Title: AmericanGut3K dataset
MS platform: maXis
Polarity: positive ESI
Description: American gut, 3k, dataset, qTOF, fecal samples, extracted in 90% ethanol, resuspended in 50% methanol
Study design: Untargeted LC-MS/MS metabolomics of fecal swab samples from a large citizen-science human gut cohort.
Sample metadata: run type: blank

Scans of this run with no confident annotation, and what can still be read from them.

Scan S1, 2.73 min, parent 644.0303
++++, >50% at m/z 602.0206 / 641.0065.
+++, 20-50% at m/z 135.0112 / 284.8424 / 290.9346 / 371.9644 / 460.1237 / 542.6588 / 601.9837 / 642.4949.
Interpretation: Losses from the precursor: C2H2O to 602.0206, C3H6 to 601.9837. No confident formula. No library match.

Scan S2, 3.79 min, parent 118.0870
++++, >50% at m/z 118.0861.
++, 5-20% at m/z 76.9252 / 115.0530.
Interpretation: Tentative composition C5H12NO2+. A better scan would help confirm this.

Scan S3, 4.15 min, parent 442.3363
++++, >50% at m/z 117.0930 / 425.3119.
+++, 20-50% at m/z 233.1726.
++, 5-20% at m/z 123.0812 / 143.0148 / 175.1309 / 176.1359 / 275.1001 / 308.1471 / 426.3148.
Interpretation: Tentative composition C21H48NO8+. A better scan would help confirm this.

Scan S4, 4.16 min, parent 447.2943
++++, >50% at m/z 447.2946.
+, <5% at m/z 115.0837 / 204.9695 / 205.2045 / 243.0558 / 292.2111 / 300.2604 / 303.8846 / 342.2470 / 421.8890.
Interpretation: Tentative composition C21H44NaO8+. This ion alone may not settle the call.

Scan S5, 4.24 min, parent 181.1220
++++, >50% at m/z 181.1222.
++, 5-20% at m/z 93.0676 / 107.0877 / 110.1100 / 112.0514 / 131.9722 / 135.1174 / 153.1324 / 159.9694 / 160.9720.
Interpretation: Likely formula C11H16O2 ([M+H]+, ion C11H17O2+).

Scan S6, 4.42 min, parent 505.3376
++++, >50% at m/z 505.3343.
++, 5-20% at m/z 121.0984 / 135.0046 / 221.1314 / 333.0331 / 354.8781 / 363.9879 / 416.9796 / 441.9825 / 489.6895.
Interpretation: Tentative composition C26H49O9+. A better scan would help confirm this.

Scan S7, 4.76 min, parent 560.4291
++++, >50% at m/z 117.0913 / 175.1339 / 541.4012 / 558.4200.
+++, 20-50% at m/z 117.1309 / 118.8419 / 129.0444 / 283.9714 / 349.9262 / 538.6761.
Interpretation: Small ions: 129.0444 C8H5N2+, 117.0913 C6H13O2+. No confident formula. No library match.

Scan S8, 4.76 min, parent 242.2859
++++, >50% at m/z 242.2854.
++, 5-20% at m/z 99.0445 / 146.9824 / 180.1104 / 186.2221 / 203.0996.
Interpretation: Composition C16H36N+; not identified further. A better scan would help confirm this.

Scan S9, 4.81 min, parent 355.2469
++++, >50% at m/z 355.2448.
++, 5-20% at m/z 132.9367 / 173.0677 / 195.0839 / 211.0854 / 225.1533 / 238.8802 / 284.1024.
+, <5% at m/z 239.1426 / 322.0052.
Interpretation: Tentative composition C18H36NaO5+. This ion alone may not settle the call.

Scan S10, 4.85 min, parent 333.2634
++++, >50% at m/z 279.2323 [C18H31O2+ loss of 3 H2O].
++, 5-20% at m/z 81.0715 / 123.1167 [C9H15+] / 127.1117 [C8H15O+] / 135.1170 [C10H15+ loss of C8H22O5] / 187.1329 [C10H19O3+ loss of C8H18O2] / 201.1532 / 280.2358 / 297.2416 [C18H33O3+ loss of 2 H2O] / 298.2466.
Interpretation: Likely formula C18H36O5 ([M+H]+, ion C18H37O5+). Likely class: Fatty Acyls. Confidence 0.83.
Chance of each structure for C18H36O5 [M+H]+: Isophloionolic acid, O=C(O)CCCCCCCC(O)C(O)CCCCCCCCO (6%); 9,10,13-trihydroxystearic acid, CCCCCC(O)CCC(O)C(O)CCCCCCCC(=O)O (5%); 9,10,12-trihydroxyoctadecanoic acid, CCCCCCC(O)CC(O)C(O)CCCCCCCC(=O)O (3%); something else (86%)

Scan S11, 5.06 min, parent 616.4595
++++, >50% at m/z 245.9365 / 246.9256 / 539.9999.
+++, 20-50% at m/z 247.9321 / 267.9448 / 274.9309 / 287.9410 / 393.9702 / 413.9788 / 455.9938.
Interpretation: Tentative composition C30H66NO11+. A better scan would help confirm this. Some main peaks are unassigned, so the spectrum may be mixed.

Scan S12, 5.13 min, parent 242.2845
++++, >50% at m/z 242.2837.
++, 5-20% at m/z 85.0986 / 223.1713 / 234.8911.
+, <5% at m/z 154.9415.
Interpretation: Composition C16H36N+; not identified further.

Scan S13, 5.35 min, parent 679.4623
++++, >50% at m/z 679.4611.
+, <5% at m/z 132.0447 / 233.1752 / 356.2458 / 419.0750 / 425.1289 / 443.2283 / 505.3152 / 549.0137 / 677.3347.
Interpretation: Tentative composition C33H68NaO12+. This ion alone may not settle the call.

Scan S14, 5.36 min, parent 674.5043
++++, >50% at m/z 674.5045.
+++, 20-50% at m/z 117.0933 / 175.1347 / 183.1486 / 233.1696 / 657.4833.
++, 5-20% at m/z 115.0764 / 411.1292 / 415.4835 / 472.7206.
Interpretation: Composition C33H72NO12+; not identified further. A better scan would help confirm this.

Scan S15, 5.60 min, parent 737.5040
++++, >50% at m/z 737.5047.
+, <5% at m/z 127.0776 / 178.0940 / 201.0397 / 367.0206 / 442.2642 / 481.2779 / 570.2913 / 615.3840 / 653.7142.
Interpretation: Tentative composition C36H74NaO13+. This ion alone may not settle the call.

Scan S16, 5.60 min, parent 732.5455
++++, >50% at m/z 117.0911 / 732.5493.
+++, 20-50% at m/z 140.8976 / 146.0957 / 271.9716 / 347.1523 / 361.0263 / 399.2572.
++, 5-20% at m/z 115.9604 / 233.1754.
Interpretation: Tentative composition C36H78NO13+. A better scan would help confirm this.

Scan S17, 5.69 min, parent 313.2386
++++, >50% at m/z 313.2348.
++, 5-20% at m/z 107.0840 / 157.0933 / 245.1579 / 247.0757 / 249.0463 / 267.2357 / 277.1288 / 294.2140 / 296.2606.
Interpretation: Tentative composition C18H33O4+. A better scan would help confirm this.

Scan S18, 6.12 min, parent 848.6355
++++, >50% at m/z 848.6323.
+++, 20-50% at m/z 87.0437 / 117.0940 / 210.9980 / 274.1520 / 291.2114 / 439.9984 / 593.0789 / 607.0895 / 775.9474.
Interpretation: Tentative composition C42H90NO15+. A better scan would help confirm this.

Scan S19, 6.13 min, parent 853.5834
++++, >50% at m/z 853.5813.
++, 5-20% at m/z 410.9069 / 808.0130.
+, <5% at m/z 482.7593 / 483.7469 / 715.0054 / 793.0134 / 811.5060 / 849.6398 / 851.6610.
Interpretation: Tentative composition C42H86NaO15+. This ion alone may not settle the call.

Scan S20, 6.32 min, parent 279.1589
++++, >50% at m/z 149.0231 [C8H5O3+ loss of C8H18O].
++, 5-20% at m/z 91.0519 / 95.0528 / 150.0333 / 167.0372 / 168.9263 / 214.9667 / 219.0552 / 234.1366 / 261.0074.
Interpretation: Likely formula C16H22O4 ([M+H]+, ion C16H23O4+). Likely class: Benzene and substituted derivatives. Confidence 0.89.
Chance of each structure for C16H22O4 [M+H]+: Diisobutyl phthalate, CC(C)COC(=O)c1ccccc1C(=O)OCC(C)C (9%); Dibutyl phthalate, CCCCOC(=O)c1ccccc1C(=O)OCCCC (4%); Octyl hydrogen phthalate, CCCCCCCCOC(=O)c1ccccc1C(=O)O (3%); something else (84%)

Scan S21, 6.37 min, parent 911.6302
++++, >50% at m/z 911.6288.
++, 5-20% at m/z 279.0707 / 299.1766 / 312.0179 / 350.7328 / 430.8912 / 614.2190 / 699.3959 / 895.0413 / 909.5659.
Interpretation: Tentative composition C45H92NaO16+. This ion alone may not settle the call.

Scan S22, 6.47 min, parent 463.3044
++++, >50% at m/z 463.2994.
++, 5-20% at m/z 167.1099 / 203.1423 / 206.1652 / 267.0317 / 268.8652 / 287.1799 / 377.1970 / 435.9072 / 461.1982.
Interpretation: Tentative composition C25H44NaO6+. This ion alone may not settle the call.

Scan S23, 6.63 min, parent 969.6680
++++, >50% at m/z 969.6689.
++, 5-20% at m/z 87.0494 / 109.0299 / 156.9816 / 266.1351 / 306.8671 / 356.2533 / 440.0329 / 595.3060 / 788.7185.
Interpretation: Tentative composition C48H98NaO17+. This ion alone may not settle the call.

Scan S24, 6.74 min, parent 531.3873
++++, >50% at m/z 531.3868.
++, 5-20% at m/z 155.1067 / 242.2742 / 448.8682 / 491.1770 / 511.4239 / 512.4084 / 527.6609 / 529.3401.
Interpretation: Tentative composition C27H56NaO8+. This ion alone may not settle the call.

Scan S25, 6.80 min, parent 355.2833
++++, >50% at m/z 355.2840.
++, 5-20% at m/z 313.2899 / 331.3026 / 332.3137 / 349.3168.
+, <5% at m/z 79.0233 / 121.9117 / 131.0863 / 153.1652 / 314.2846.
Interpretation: Composition C21H39O4+; not identified further. A better scan would help confirm this.

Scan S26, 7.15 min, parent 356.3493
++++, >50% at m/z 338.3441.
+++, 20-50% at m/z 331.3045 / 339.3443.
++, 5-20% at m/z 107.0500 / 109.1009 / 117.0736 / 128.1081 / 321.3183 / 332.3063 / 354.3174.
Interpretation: Small ions: 109.1009 C8H13+. No confident formula. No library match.

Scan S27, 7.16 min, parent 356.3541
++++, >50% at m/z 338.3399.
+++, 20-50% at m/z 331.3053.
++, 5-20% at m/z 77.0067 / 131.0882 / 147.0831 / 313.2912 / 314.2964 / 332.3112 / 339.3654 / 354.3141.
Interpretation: Composition C22H46NO2+; not identified further. A better scan would help confirm this.

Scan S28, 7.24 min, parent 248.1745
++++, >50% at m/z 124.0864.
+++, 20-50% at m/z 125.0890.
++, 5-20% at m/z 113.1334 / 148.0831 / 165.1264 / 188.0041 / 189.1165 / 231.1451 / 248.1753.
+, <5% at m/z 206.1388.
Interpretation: Ranked ion formulas (unconfirmed): C14H22N3O+ (37% of fragment height). The first would be C14H21N3O as [M+H]+. If C14H22N3O+: fragments: 165.1264 C11H17O+, 124.0864 C6H10N3+. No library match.

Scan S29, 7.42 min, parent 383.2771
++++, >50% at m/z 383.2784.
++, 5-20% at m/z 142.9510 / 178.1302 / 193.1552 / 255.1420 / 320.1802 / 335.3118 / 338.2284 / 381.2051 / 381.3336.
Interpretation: Tentative composition C22H39O5+. A better scan would help confirm this.

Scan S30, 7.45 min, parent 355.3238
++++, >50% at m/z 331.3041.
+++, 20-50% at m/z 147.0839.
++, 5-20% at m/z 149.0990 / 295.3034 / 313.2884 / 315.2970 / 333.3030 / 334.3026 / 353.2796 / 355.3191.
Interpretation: Losses from the precursor: C2H4O2 to 295.3034. No confident formula. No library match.

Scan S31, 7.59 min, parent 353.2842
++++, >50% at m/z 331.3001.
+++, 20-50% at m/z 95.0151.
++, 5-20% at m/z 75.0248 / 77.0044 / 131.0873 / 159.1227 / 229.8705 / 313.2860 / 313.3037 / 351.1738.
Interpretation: No confident formula. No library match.

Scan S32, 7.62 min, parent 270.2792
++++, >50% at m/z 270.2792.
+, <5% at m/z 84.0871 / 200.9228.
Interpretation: Composition C17H36NO+; not identified further. A better scan would help confirm this.

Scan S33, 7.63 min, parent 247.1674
++++, >50% at m/z 124.0877.
++, 5-20% at m/z 148.0857 / 165.1182 / 207.1376 [C13H19O2+ loss of C3H4] / 225.0459 / 247.1706 [precursor].
+, <5% at m/z 189.1113 / 190.1086.
Interpretation: Tentative composition C16H23O2+. Confidence 0.54.

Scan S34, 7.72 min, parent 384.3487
++++, >50% at m/z 338.3419 [C22H44NO+ loss of CH2O2].
+++, 20-50% at m/z 339.3419.
++, 5-20% at m/z 97.1017 [C7H13+] / 135.1152 / 165.0958 / 191.1817 / 226.2122 / 321.3239.
+, <5% at m/z 283.2878 / 326.8392.
Interpretation: Tentative composition C23H46NO3+. Confidence 0.83.
